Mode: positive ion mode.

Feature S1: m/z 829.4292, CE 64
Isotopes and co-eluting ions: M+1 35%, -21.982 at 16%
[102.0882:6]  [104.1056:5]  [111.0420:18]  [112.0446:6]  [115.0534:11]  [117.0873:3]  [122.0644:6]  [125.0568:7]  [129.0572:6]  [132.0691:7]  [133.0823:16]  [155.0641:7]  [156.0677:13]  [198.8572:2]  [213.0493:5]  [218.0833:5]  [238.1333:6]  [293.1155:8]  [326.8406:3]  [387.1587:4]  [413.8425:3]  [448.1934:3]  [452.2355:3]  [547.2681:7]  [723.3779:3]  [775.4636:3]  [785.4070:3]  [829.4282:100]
Low-mass fragments fit 115.0534 C9H7+, 104.1056 C5H14NO+. Often a marker: 104.1056 (choline); isomers are possible. tR 7.7 min.

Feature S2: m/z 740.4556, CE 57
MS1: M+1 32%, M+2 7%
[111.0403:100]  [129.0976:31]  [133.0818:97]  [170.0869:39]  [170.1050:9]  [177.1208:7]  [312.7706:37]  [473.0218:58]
Tentative composition C32H70NO17+. A better scan would help confirm this. Much of the strong signal is not assigned to this ion. tR 7.8 min.

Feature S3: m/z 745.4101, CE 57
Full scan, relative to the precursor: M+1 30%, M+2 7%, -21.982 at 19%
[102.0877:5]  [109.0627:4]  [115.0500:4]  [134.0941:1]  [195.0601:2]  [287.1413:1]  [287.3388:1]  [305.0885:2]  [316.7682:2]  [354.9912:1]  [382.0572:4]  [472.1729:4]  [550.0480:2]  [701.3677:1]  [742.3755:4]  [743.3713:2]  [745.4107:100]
Tentative composition C32H66NaO17+. Another ion of the same compound would help confirm this. tR 7.8 min.

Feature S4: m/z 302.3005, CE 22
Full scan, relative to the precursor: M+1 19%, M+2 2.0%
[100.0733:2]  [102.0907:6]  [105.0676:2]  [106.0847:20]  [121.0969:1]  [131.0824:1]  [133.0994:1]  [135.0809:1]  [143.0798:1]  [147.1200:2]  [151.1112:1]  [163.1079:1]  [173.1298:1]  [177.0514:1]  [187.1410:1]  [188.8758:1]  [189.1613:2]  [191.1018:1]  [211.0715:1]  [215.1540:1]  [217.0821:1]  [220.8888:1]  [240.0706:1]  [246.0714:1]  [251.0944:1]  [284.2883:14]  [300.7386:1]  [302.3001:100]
Low-mass fragments fit 102.0907 C5H12NO+. tR 7.8 min.

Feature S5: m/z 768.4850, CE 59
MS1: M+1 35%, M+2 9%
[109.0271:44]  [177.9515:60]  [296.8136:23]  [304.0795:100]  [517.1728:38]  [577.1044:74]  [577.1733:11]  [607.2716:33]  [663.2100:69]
Main product ions: 304.0795 C15H14NO6+, 109.0271 C6H5O2+. Tentative composition C41H70NO12+. Much of the strong signal is not assigned to this ion. tR 7.8 min.

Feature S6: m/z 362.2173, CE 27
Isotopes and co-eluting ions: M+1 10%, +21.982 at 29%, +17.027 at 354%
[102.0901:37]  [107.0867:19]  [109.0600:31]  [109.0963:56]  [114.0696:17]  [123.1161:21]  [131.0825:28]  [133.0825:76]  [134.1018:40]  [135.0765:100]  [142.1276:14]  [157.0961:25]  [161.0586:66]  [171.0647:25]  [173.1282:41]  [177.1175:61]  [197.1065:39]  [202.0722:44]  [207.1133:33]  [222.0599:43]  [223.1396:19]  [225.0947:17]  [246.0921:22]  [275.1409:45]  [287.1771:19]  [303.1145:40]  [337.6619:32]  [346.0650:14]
Likely multiply charged ion. Another ion of the same compound would help confirm this. Confidence 0.90. tR 7.8 min.

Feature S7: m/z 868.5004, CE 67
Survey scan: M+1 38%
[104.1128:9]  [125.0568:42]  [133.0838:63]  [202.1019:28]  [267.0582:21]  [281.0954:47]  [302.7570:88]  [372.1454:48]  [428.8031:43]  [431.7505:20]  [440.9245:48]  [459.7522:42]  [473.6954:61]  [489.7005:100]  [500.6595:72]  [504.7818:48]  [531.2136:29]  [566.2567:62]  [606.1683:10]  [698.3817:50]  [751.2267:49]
Tentative composition C45H74NO15+. Much of the strong signal is not assigned to this ion. tR 7.9 min.

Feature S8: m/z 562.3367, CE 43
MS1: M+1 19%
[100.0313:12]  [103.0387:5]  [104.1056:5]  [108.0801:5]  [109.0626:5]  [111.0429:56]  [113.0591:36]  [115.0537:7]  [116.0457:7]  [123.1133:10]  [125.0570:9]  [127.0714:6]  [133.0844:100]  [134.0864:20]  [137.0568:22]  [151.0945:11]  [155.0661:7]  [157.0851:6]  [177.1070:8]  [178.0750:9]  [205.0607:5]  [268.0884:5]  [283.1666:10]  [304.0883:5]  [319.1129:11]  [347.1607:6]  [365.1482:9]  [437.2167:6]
Likely multiply charged ion. Another ion of the same compound would help confirm this. Confidence 0.90. tR 8.0 min.

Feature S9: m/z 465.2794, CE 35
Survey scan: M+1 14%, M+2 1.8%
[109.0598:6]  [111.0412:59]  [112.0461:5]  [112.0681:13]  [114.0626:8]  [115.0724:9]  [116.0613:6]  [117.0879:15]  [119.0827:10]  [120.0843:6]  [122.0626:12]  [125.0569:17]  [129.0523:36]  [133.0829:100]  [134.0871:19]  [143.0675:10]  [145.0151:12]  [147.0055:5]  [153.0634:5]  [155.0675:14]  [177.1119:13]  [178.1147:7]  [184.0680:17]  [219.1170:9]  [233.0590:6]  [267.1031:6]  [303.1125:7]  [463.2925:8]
Likely multiply charged ion. Another ion of the same compound would help confirm this. Confidence 0.90. tR 8.1 min.

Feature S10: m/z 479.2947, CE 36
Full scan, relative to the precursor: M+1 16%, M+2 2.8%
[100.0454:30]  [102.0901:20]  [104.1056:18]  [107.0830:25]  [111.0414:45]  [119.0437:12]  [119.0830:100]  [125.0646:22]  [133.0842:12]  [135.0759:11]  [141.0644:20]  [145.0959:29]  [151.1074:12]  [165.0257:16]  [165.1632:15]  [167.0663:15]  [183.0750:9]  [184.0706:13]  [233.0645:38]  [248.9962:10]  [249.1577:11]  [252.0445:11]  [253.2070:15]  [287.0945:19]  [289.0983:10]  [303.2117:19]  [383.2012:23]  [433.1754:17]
Likely multiply charged ion. Another ion of the same compound would help confirm this. Confidence 0.90. tR 8.1 min.

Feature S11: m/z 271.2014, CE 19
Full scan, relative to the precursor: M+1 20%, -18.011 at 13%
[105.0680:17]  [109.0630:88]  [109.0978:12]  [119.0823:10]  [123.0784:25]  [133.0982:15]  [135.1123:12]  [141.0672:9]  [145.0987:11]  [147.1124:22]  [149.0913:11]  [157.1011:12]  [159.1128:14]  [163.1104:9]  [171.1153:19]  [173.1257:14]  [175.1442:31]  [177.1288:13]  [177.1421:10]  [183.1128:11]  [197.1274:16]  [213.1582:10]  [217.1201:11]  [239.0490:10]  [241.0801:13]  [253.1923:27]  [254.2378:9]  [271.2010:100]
Unassigned. tR 8.2 min.

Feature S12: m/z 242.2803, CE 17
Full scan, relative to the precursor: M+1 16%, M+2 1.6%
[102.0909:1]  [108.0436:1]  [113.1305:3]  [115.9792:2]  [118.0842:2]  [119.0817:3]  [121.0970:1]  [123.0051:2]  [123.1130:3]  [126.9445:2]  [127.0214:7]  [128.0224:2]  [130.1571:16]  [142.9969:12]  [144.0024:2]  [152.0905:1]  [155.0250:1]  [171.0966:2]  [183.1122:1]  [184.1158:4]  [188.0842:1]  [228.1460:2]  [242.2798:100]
Low-mass fragments fit 130.1571 C8H20N+. tR 8.3 min.

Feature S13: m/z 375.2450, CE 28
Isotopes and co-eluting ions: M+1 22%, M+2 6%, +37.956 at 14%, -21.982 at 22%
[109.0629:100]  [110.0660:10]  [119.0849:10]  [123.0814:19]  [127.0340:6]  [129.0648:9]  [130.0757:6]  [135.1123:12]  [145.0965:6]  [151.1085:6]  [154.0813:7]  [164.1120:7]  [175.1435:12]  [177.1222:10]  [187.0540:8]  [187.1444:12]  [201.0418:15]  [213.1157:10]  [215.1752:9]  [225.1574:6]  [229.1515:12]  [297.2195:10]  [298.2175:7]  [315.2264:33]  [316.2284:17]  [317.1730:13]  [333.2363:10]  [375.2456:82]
Low-mass fragments fit 129.0648 C5H9N2O2+, 119.0849 C9H11+. tR 8.4 min.

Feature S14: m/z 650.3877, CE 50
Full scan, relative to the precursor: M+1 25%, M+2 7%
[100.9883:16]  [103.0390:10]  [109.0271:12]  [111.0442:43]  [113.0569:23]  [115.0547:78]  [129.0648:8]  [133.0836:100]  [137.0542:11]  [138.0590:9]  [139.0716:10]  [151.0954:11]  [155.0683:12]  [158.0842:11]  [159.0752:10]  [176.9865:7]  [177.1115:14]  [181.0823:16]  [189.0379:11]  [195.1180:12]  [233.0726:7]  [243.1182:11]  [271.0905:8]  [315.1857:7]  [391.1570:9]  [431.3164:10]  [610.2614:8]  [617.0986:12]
Likely multiply charged ion. Another ion of the same compound would help confirm this. Confidence 0.90. tR 8.5 min.

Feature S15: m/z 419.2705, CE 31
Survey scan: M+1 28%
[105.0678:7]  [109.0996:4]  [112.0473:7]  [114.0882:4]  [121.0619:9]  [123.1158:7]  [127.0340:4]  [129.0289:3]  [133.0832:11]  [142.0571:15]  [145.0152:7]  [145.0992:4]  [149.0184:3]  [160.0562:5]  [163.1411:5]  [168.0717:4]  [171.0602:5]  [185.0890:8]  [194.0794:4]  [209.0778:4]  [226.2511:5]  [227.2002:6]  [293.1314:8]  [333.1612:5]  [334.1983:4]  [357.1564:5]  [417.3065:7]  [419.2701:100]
Low-mass fragments fit 145.0992 C11H13+, 123.1158 C9H15+, 109.0996 C8H13+. tR 8.5 min.

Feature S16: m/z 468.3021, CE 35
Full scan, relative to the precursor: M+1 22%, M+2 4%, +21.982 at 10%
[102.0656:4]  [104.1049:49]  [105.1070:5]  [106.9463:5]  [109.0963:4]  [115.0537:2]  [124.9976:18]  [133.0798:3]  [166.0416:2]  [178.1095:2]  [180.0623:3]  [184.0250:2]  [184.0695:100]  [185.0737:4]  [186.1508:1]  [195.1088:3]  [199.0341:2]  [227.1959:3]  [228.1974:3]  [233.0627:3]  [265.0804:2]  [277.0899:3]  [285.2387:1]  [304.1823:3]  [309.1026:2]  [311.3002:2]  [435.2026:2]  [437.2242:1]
Tentative composition C22H47NO7P+. A better scan would help confirm this. tR 8.6 min.

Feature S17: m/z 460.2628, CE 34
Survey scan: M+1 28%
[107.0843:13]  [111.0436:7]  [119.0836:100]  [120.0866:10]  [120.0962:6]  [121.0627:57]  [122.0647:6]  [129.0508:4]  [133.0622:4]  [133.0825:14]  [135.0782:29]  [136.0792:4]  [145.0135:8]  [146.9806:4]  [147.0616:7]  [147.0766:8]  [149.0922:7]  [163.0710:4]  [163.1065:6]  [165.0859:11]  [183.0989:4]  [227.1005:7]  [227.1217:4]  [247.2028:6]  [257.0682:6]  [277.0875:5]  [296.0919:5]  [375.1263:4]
Low-mass fragments fit 119.0836 C9H11+, 111.0436 C6H7O2+, 107.0843 C8H11+. tR 8.6 min.

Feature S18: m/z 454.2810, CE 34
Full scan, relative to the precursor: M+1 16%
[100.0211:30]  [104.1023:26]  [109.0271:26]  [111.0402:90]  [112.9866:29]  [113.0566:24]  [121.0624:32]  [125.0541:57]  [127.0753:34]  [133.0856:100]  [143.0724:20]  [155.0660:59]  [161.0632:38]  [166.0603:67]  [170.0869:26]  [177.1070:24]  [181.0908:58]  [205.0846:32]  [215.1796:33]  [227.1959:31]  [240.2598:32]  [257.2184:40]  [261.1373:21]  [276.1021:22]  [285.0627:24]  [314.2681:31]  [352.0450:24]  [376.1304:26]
Likely multiply charged ion. Another ion of the same compound would help confirm this. Confidence 0.90. tR 8.8 min.

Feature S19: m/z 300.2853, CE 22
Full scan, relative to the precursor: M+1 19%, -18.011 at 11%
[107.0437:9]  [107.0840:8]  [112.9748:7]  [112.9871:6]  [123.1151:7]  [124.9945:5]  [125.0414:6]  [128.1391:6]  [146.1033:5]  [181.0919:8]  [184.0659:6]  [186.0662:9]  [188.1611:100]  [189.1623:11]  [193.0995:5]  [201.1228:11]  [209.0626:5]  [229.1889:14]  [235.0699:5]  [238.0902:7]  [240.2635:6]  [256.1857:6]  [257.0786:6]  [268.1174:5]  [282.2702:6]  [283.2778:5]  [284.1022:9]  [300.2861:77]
Not annotated. tR 8.9 min.

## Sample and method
Species: Homo sapiens
Instrument: Agilent 6550 QTOF
Sample metadata: method: RPLC positive mode; material: follicular fluid; clinical group: unexplained infertility; fertility status: UI; sample source: Follicular fluid
Dataset: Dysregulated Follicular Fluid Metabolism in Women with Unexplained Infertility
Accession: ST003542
